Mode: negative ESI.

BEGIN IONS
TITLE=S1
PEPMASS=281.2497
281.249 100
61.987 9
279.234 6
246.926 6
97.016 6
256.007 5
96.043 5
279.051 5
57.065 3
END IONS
Best ion formula, uncertain: C18H33O2-. This scan alone may not settle the call. RT = 675 s CE 24.

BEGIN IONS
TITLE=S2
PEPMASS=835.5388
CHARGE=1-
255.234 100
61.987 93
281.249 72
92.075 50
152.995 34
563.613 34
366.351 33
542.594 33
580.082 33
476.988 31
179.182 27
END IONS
Best ion formula, uncertain: C43H80O13P-. RT = 676 s CE 24.
Peaks: m/z 179.182 C13H23- | m/z 255.234 C16H31O2- | m/z 281.249 C18H33O2-

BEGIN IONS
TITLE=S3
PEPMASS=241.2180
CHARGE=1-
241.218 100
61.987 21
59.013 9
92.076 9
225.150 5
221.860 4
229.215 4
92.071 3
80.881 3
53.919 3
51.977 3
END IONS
No annotation. RT = 677 s CE 24.

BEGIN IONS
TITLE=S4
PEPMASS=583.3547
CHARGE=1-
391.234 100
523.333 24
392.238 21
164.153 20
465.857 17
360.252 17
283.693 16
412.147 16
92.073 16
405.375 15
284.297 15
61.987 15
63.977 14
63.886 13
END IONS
Mass differences fit C2H4O2 to 523.333. RT = 677 s CE 24.

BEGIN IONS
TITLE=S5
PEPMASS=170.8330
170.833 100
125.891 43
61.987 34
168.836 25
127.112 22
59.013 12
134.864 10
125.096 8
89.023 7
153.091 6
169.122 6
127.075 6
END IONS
Not annotated. The spectrum may be mixed. RT = 677 s CE 24.

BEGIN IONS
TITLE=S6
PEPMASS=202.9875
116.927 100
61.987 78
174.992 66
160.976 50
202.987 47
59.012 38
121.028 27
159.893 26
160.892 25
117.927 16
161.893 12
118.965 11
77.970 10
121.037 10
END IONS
Reads as inorganic or metal-containing ion. This scan alone may not settle the call. RT = 679 s CE 24.

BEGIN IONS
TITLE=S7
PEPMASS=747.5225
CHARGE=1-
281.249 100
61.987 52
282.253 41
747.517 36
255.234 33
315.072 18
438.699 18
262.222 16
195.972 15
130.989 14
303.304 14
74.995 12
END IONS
Best ion formula, uncertain: C40H76O10P-. RT = 680 s CE 24.

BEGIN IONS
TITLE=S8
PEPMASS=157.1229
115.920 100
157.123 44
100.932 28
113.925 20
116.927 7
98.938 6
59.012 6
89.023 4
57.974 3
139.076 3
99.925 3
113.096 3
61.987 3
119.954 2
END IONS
Best ion formula, uncertain: C9H17O2-. Much of the strong signal is not assigned to this ion. The spectrum may be mixed. RT = 680 s CE 24.

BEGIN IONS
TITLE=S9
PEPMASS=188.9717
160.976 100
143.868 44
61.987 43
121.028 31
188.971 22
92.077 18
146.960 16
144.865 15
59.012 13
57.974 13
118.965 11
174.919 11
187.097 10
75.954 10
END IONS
Mass differences fit CO to 160.976, C2H2O to 146.960. RT = 680 s CE 24.

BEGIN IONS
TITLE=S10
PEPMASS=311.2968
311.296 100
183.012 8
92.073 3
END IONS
Best ion formula, uncertain: C20H39O2-. Possibly formed in the source. The spectrum may be mixed. RT = 683 s CE 24.

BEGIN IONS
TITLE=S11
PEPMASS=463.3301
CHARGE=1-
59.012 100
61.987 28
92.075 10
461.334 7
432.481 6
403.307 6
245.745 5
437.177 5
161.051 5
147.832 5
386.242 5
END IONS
Candidate ion formulas, none certain: C25H43N4O4- 0.10. RT = 684 s CE 24.

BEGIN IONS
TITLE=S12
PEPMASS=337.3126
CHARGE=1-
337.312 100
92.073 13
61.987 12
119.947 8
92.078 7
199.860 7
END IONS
Best ion formula, uncertain: C22H41O2-. This scan alone may not settle the call. RT = 684 s CE 24.

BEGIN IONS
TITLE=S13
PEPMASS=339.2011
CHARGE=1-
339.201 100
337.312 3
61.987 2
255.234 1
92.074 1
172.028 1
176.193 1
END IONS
Best ion formula, uncertain: C19H31O3S-. This scan alone may not settle the call. RT = 685 s CE 24.

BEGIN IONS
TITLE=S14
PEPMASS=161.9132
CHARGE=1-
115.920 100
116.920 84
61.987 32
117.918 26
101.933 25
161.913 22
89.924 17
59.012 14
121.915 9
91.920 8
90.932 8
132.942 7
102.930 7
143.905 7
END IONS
Reads as inorganic or metal-containing ion. The spectrum may be mixed. RT = 686 s CE 24.

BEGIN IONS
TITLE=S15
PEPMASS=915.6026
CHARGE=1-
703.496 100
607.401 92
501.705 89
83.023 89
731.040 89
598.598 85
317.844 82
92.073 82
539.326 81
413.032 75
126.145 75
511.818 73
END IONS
Composition C56H83O10-; not identified further. This scan alone may not settle the call. Much of the strong signal is not assigned to this ion. RT = 686 s CE 24.

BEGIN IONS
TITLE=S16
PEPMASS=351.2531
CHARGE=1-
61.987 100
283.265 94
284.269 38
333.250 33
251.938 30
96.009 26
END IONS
Best ion formula, uncertain: C19H36NaO4-. Another ion of the same compound would help confirm this. Much of the strong signal is not assigned to this ion. RT = 686 s CE 24.

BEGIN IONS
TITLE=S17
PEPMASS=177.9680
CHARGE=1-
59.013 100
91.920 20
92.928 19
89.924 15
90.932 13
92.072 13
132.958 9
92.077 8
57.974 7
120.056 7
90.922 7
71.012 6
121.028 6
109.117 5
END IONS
Reads as inorganic or metal-containing ion. RT = 687 s CE 24.

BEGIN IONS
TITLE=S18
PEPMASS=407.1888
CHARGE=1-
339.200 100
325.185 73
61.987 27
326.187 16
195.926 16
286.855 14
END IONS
Candidate ion formulas, none certain: C25H27O5- 0.25; C22H28FO6- 0.09. RT = 690 s CE 24.

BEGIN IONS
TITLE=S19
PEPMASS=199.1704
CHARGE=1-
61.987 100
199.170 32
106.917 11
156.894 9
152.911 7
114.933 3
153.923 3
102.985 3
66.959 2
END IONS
Reads as inorganic or metal-containing ion. The spectrum may be mixed. RT = 690 s CE 24.

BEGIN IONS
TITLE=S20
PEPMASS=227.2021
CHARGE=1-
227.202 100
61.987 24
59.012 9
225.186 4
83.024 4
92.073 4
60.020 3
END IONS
Best ion formula, uncertain: C14H27O2-. Possibly formed in the source. RT = 691 s CE 24.

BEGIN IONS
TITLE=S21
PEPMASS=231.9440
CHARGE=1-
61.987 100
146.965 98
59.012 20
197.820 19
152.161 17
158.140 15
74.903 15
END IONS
Reads as inorganic or metal-containing ion. RT = 691 s CE 24.

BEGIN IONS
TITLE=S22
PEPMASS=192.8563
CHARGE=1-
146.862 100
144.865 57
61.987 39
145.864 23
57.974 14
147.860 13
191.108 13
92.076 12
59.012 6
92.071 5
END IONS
Reads as inorganic or metal-containing ion. RT = 691 s CE 24.

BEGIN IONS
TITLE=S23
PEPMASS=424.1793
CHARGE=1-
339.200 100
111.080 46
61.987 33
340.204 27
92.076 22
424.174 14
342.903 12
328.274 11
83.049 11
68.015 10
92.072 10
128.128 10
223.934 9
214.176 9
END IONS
Unassigned. RT = 694 s CE 24.

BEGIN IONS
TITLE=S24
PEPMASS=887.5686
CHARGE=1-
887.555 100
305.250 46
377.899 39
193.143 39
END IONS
Composition C47H84O13P-; not identified further. This scan alone may not settle the call. RT = 694 s CE 24.

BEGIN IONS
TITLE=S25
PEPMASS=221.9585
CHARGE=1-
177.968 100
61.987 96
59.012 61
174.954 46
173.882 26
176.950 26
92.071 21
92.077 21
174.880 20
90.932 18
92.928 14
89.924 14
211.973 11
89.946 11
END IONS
Reads as inorganic or metal-containing ion. RT = 694 s CE 24.

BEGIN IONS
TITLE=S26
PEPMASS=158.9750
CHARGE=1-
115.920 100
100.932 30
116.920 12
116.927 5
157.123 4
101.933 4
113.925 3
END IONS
Reads as inorganic or metal-containing ion. RT = 695 s CE 24.

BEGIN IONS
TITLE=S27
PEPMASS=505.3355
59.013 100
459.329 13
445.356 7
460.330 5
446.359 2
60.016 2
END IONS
Unknown. The spectrum may be mixed. RT = 696 s CE 24.

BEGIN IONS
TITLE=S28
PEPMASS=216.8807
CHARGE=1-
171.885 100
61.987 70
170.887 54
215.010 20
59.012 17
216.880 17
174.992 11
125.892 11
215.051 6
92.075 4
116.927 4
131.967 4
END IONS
Reads as inorganic or metal-containing ion. RT = 696 s CE 24.

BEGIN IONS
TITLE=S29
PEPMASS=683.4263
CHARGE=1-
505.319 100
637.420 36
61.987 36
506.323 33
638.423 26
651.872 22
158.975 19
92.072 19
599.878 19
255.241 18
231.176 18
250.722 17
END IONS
Mass differences fit CH2O2 to 637.420. RT = 697 s CE 24.

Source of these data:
Sample origin: Homo sapiens
Instrument: Thermo Q Exactive Orbitrap
Sample metadata: strain: mobilized peripheral blood CD34+ cells; material: cultured cells; chromatography: Reversed phase; ACQUITY UPLC HSS T3 (150 x 2.1mm,1.8um); group: mPB-CD34+
Data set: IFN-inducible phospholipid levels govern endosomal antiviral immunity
